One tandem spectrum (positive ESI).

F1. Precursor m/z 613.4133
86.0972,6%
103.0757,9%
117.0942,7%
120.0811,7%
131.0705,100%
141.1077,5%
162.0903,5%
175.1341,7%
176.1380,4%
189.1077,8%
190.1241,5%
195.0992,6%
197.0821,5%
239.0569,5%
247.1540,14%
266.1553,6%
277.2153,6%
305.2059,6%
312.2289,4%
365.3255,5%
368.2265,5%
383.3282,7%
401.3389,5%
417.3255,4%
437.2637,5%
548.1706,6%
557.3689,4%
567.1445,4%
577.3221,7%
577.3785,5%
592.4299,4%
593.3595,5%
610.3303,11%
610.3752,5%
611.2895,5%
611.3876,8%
Small ions: 120.0811 C8H10N+, 86.0972 C5H12N+. No formula scored well. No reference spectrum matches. Elutes at 6.1 min.

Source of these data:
Organism: Mus musculus
Mass spectrometer: maXis
Study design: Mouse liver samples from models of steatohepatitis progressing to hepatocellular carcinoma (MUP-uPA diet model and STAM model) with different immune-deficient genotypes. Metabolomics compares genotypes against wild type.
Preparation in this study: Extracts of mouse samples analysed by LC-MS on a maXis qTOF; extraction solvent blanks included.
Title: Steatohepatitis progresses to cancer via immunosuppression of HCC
Keywords: HCC, NAFLD, NASH
MassIVE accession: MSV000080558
